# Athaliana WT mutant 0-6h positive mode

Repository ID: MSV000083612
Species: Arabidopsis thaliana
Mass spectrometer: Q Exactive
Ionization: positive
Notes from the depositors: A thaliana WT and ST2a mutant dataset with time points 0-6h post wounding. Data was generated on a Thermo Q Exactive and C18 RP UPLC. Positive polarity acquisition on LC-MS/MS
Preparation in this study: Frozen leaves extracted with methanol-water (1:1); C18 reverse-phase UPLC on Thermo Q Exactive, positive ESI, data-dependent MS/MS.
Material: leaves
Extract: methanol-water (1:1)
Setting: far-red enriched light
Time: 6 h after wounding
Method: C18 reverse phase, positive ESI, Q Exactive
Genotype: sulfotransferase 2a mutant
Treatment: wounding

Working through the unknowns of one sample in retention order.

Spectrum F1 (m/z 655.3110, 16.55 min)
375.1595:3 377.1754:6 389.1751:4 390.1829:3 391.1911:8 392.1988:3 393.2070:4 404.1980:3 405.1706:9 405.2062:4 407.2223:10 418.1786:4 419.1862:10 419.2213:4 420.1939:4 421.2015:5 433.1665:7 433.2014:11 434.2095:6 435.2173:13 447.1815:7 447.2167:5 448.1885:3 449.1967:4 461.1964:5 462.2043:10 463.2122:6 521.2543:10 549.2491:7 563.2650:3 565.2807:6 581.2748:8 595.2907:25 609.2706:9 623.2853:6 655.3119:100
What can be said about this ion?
C37H43N4O7+; most likely C37H42N4O7 as [M+H]+. No structure assigned. Class: Tetrapyrroles and derivatives. Confidence 0.87.
Peak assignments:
- 375.1595 C24H23O4+
- 389.1751 C25H25O4+
- 390.1829 C23H24N3O3+
- 392.1988 C23H26N3O3+
- 404.1980 C24H26N3O3+
- 405.2062 C26H29O4+
- 420.1939 C24H26N3O4+
- 434.2095 C25H28N3O4+
- 447.2167 C28H31O5+
- 448.1885 C25H26N3O5+
- 462.2043 C26H28N3O5+ (C11H15NO2 lost)
- 549.2491 C33H33N4O4+ (C4H10O3 lost)
- 563.2650 C34H35N4O4+ (C3H8O3 lost)
- 565.2807 C34H37N4O4+ (C3H6O3 lost)
- 581.2748 C34H37N4O5+ (C3H6O2 lost)
- 595.2907 C35H39N4O5+ (C2H4O2 lost)
- 609.2706 C35H37N4O6+ (C2H6O lost)
- 623.2853 C36H39N4O6+ (CH4O lost)
- 655.3119 precursor

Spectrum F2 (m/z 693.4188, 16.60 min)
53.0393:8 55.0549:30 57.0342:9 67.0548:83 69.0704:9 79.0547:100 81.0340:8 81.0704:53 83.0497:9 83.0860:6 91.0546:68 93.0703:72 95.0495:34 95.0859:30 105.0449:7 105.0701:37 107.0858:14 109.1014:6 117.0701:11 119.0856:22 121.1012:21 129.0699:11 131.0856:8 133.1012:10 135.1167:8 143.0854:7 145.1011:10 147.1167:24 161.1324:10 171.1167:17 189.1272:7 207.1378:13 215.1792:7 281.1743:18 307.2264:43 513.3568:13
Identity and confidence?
Best ion formula, uncertain: C38H61O11+. Confidence 0.59.
Peak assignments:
- 53.0393 C4H5+
- 55.0549 C4H7+
- 57.0342 C3H5O+
- 67.0548 C5H7+
- 69.0704 C5H9+
- 79.0547 C6H7+
- 81.0340 C5H5O+
- 81.0704 C6H9+
- 83.0497 C5H7O+
- 83.0860 C6H11+
- 91.0546 C7H7+
- 93.0703 C7H9+
- 95.0495 C6H7O+
- 95.0859 C7H11+
- 105.0701 C8H9+
- 107.0858 C8H11+
- 109.1014 C8H13+
- 117.0701 C9H9+
- 119.0856 C9H11+
- 121.1012 C9H13+
- 129.0699 C10H9+
- 131.0856 C10H11+
- 133.1012 C10H13+
- 135.1167 C10H15+
- 143.0854 C11H11+
- 145.1011 C11H13+
- 147.1167 C11H15+
- 161.1324 C12H17+
- 171.1167 C13H15+
- 189.1272 C13H17O+
- 207.1378 C13H19O2+
- 215.1792 C16H23+
- 281.1743 C16H25O4+
- 307.2264 C19H31O3+
- 513.3568 C32H49O5+ (C6H12O6 lost)

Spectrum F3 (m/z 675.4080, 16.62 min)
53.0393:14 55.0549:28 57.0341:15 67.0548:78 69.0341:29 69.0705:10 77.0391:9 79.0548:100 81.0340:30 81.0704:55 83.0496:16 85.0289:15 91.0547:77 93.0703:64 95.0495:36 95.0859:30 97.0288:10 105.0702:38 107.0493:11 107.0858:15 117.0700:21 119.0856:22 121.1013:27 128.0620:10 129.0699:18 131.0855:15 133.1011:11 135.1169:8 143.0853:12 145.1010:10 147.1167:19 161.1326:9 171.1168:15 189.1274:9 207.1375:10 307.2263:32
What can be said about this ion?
Ranked ion formulas (unconfirmed): C38H59O10+, score 0.67. If right, neutral C38H58O10, [M+H]+. Under C38H59O10+: fragments: 307.2263 C19H31O3+, 207.1375 C13H19O2+, 189.1274 C13H17O+, 171.1168 C13H15+, 161.1326 C12H17+, 147.1167 C11H15+, 145.1010 C11H13+, 143.0853 C11H11+, 135.1169 C10H15+, 133.1011 C10H13+, 131.0855 C10H11+, 129.0699 C10H9+, 121.1013 C9H13+, 119.0856 C9H11+, 117.0700 C9H9+, 107.0858 C8H11+, 107.0493 C7H7O+, 105.0702 C8H9+, 97.0288 C5H5O2+, 95.0859 C7H11+, 95.0495 C6H7O+, 93.0703 C7H9+, 91.0547 C7H7+, 85.0289 C4H5O2+, 83.0496 C5H7O+, 81.0704 C6H9+, 81.0340 C5H5O+, 79.0548 C6H7+, 77.0391 C6H5+, 69.0705 C5H9+, 69.0341 C4H5O+, 67.0548 C5H7+, 57.0341 C3H5O+, 55.0549 C4H7+, 53.0393 C4H5+.

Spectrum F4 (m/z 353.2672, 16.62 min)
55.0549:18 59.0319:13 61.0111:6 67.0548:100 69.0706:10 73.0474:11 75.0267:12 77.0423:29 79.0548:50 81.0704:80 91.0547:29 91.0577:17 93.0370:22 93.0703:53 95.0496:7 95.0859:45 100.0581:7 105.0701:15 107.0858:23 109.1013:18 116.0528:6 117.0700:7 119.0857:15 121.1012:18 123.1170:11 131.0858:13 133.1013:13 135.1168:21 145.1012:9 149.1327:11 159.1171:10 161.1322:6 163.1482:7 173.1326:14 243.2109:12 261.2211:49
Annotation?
Probably MG 18:3, C21H36O4, as [M+H]+. Confidence 0.75.
Peak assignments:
- 55.0549 C4H7+
- 67.0548 C5H7+
- 69.0706 C5H9+
- 79.0548 C6H7+
- 81.0704 C6H9+
- 91.0547 C7H7+
- 93.0703 C7H9+
- 95.0496 C6H7O+
- 95.0859 C7H11+
- 105.0701 C8H9+
- 107.0858 C8H11+
- 109.1013 C8H13+
- 117.0700 C9H9+
- 119.0857 C9H11+
- 121.1012 C9H13+
- 123.1170 C9H15+
- 131.0858 C10H11+
- 133.1013 C10H13+
- 135.1168 C10H15+
- 145.1012 C11H13+
- 149.1327 C11H17+
- 159.1171 C12H15+ (C9H22O4 lost)
- 161.1322 C12H17+ (C9H20O4 lost)
- 163.1482 C12H19+ (C9H18O4 lost)
- 173.1326 C13H17+ (C8H20O4 lost)
- 243.2109 C18H27+ (C3H10O4 lost)
- 261.2211 C18H29O+ (C3H8O3 lost)

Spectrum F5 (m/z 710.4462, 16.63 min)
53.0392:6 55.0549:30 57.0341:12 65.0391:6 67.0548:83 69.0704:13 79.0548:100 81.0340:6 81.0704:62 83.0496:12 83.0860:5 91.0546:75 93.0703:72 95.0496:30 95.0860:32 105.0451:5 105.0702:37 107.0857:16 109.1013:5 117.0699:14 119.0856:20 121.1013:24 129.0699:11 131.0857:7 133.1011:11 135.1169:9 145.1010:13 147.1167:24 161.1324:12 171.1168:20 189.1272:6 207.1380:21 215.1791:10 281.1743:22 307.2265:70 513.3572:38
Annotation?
C38H64NO11+; most likely C38H60O11 as [M+NH4]+. No structure assigned. Confidence 0.76.
Peak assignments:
- 53.0392 C4H5+
- 55.0549 C4H7+
- 57.0341 C3H5O+
- 65.0391 C5H5+
- 67.0548 C5H7+
- 69.0704 C5H9+
- 79.0548 C6H7+
- 81.0340 C5H5O+
- 81.0704 C6H9+
- 83.0496 C5H7O+
- 83.0860 C6H11+
- 91.0546 C7H7+
- 93.0703 C7H9+
- 95.0496 C6H7O+
- 95.0860 C7H11+
- 105.0702 C8H9+
- 107.0857 C8H11+
- 109.1013 C8H13+
- 117.0699 C9H9+
- 119.0856 C9H11+
- 121.1013 C9H13+
- 129.0699 C10H9+
- 131.0857 C10H11+
- 133.1011 C10H13+
- 135.1169 C10H15+
- 145.1010 C11H13+
- 147.1167 C11H15+
- 161.1324 C12H17+
- 171.1168 C13H15+
- 189.1272 C13H17O+
- 207.1380 C13H19O2+
- 215.1791 C16H23+
- 281.1743 C16H25O4+
- 307.2265 C19H31O3+
- 513.3572 C32H49O5+ (C6H15NO6 lost)

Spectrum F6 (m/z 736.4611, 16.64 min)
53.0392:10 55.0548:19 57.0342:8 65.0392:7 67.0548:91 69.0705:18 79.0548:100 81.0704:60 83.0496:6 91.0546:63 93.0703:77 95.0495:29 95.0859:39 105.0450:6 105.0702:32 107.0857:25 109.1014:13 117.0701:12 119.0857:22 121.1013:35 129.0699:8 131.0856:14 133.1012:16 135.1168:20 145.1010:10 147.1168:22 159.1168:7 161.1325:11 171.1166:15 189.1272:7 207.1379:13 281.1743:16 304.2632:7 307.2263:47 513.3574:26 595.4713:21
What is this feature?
Ranked ion formulas (unconfirmed): C40H66NO11+, score 0.63. Under C40H66NO11+: main product ions: 595.4713 C39H63O4+, 513.3574 C32H49O5+, 307.2263 C19H31O3+, 304.2632 C20H34NO+, 281.1743 C16H25O4+, 207.1379 C13H19O2+, 189.1272 C13H17O+, 171.1166 C13H15+, 161.1325 C12H17+, 159.1168 C12H15+, 147.1168 C11H15+, 145.1010 C11H13+, 135.1168 C10H15+, 133.1012 C10H13+, 131.0856 C10H11+, 129.0699 C10H9+, 121.1013 C9H13+, 119.0857 C9H11+, 117.0701 C9H9+, 109.1014 C8H13+, 107.0857 C8H11+, 105.0702 C8H9+, 95.0859 C7H11+, 95.0495 C6H7O+, 93.0703 C7H9+, 91.0546 C7H7+, 83.0496 C5H7O+, 81.0704 C6H9+, 79.0548 C6H7+, 69.0705 C5H9+, 67.0548 C5H7+, 65.0392 C5H5+, 57.0342 C3H5O+, 55.0548 C4H7+, 53.0392 C4H5+.

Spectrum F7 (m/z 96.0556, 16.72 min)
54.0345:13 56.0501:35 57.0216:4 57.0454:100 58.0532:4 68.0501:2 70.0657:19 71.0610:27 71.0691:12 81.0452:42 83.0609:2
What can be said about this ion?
Best ion formula, uncertain: C4H6N3+. Confidence 0.80.
Peak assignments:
- 54.0345 C3H4N+ (CH2N2 lost)
- 56.0501 C3H6N+ (CN2 lost)
- 57.0454 C2H5N2+ (C2HN lost)

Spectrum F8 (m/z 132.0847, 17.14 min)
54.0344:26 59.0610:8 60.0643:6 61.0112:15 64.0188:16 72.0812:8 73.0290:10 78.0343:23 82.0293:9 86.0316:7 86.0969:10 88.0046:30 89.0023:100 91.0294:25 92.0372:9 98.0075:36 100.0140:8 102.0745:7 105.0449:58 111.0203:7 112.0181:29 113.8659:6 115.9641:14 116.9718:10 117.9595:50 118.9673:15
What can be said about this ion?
Small ions: 86.0969 C5H12N+, 72.0812 C4H10N+.

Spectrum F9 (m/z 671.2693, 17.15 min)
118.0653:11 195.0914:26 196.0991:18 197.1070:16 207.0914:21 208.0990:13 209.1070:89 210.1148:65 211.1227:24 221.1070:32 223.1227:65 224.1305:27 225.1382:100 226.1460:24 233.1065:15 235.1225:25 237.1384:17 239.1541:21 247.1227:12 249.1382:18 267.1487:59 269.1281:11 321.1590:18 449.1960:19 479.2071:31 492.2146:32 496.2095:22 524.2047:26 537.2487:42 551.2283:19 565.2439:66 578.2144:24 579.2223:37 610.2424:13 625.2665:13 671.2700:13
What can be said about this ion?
Ranked ion formulas (unconfirmed): C36H39N4O9+, score 0.15. Precursor loses CH2O2 to 625.2665. Small ions: 118.0653 C8H8N+.

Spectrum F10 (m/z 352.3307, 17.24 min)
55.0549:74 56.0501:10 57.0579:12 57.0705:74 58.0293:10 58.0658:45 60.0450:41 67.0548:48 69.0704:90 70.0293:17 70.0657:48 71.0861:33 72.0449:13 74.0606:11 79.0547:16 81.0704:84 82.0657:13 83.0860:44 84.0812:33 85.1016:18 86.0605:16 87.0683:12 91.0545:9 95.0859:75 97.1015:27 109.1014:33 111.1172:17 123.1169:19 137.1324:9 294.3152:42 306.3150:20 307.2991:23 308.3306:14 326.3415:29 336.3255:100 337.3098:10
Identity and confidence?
Small ions: 137.1324 C10H17+, 123.1169 C9H15+, 111.1172 C8H15+, 109.1014 C8H13+, 97.1015 C7H13+, 95.0859 C7H11+, 91.0545 C7H7+, 86.0605 C4H8NO+, 85.1016 C6H13+, 84.0812 C5H10N+, 83.0860 C6H11+, 82.0657 C5H8N+, 81.0704 C6H9+, 79.0547 C6H7+, 74.0606 C3H8NO+, 72.0449 C3H6NO+, 71.0861 C5H11+, 70.0657 C4H8N+, 70.0293 C3H4NO+, 69.0704 C5H9+, 67.0548 C5H7+, 60.0450 C2H6NO+, 58.0658 C3H8N+, 58.0293 C2H4NO+, 57.0705 C4H9+, 56.0501 C3H6N+, 55.0549 C4H7+.

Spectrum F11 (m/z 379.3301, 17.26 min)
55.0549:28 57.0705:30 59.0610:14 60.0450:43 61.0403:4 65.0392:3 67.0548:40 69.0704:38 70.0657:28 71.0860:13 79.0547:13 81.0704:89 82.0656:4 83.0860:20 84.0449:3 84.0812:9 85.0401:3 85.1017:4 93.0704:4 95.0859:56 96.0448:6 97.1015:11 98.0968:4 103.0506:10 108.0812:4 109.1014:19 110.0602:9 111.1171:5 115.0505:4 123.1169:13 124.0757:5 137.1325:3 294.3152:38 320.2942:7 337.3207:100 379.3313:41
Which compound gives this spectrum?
Ranked ion formulas (unconfirmed): C23H43N2O2+, score 0.51. If right, neutral C23H42N2O2, [M+H]+. Under C23H43N2O2+: fragment formulas: 337.3207 C21H41N2O+, 320.2942 C21H38NO+, 294.3152 C20H40N+, 124.0757 C7H10NO+, 123.1169 C9H15+, 111.1171 C8H15+, 110.0602 C6H8NO+, 109.1014 C8H13+, 108.0812 C7H10N+, 103.0506 C3H7N2O2+, 98.0968 C6H12N+, 97.1015 C7H13+, 96.0448 C5H6NO+, 95.0859 C7H11+, 93.0704 C7H9+, 85.1017 C6H13+, 84.0812 C5H10N+, 83.0860 C6H11+, 81.0704 C6H9+, 79.0547 C6H7+, 71.0860 C5H11+, 70.0657 C4H8N+, 69.0704 C5H9+, 67.0548 C5H7+, 60.0450 C2H6NO+, 59.0610 C2H7N2+, 57.0705 C4H9+, 55.0549 C4H7+. Precursor loses C2H2O to 337.3207.

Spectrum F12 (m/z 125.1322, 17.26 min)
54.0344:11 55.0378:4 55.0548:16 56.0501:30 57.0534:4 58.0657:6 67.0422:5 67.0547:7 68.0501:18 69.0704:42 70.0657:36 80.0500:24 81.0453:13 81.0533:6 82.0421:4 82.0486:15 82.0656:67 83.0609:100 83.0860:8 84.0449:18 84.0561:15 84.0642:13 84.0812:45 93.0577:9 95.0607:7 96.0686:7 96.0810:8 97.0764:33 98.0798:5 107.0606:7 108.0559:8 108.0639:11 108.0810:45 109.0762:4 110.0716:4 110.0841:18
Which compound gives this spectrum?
Precursor loses C4H8 to 69.0704. Small ions: 83.0860 C6H11+, 69.0704 C5H9+, 67.0547 C5H7+, 55.0548 C4H7+.

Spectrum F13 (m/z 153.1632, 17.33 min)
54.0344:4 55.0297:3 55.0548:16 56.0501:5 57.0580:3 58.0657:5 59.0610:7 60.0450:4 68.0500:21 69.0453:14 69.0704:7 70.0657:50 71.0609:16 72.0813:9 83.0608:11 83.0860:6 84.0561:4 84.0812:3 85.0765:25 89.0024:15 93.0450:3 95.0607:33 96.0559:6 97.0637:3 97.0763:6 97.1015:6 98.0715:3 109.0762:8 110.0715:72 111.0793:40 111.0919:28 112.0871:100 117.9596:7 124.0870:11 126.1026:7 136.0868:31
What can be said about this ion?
Small ions: 97.1015 C7H13+, 83.0860 C6H11+, 69.0704 C5H9+, 55.0548 C4H7+.

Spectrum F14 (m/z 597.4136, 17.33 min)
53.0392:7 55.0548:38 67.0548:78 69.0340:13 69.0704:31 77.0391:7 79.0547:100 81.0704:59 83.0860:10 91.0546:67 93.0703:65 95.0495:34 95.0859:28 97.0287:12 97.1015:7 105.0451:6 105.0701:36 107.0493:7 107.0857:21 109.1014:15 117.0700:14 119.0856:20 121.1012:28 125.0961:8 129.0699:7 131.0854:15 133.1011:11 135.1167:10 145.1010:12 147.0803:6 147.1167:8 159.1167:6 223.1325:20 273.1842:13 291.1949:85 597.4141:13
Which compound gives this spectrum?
Best ion formula, uncertain: C37H57O6+. Confidence 0.81.
Peak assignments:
- 53.0392 C4H5+
- 55.0548 C4H7+
- 67.0548 C5H7+
- 69.0340 C4H5O+
- 69.0704 C5H9+
- 77.0391 C6H5+
- 79.0547 C6H7+
- 81.0704 C6H9+
- 83.0860 C6H11+
- 91.0546 C7H7+
- 93.0703 C7H9+
- 95.0495 C6H7O+
- 95.0859 C7H11+
- 97.0287 C5H5O2+
- 97.1015 C7H13+
- 105.0701 C8H9+
- 107.0493 C7H7O+
- 107.0857 C8H11+
- 109.1014 C8H13+
- 117.0700 C9H9+
- 119.0856 C9H11+
- 121.1012 C9H13+
- 125.0961 C8H13O+
- 129.0699 C10H9+
- 131.0854 C10H11+
- 133.1011 C10H13+
- 135.1167 C10H15+
- 145.1010 C11H13+
- 147.0803 C10H11O+
- 147.1167 C11H15+
- 159.1167 C12H15+
- 223.1325 C13H19O3+
- 291.1949 C18H27O3+
- 597.4141 precursor

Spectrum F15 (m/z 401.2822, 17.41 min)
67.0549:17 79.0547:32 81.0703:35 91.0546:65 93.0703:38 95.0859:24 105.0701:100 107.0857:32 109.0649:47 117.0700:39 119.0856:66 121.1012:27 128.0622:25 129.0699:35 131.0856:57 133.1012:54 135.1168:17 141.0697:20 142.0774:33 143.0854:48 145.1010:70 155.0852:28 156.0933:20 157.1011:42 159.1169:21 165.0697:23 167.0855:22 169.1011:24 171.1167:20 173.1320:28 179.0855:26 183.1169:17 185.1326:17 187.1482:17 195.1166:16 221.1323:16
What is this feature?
Ranked ion formulas (unconfirmed): C29H37O+, score 0.79. Under C29H37O+: main product ions: 221.1323 C17H17+, 195.1166 C15H15+, 187.1482 C14H19+, 185.1326 C14H17+, 183.1169 C14H15+, 179.0855 C14H11+, 173.1320 C13H17+, 171.1167 C13H15+, 169.1011 C13H13+, 167.0855 C13H11+, 165.0697 C13H9+, 159.1169 C12H15+, 157.1011 C12H13+, 155.0852 C12H11+, 145.1010 C11H13+, 143.0854 C11H11+, 141.0697 C11H9+, 135.1168 C10H15+, 133.1012 C10H13+, 131.0856 C10H11+, 129.0699 C10H9+, 121.1012 C9H13+, 119.0856 C9H11+, 117.0700 C9H9+, 109.0649 C7H9O+, 107.0857 C8H11+, 105.0701 C8H9+, 95.0859 C7H11+, 93.0703 C7H9+, 91.0546 C7H7+, 81.0703 C6H9+, 79.0547 C6H7+, 67.0549 C5H7+.

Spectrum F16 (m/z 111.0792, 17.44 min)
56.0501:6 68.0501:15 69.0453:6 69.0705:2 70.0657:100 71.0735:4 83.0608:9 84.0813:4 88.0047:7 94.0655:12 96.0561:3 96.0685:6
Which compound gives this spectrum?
Small ions: 83.0608 C4H7N2+, 70.0657 C4H8N+, 69.0453 C3H5N2+, 68.0501 C4H6N+, 56.0501 C3H6N+.
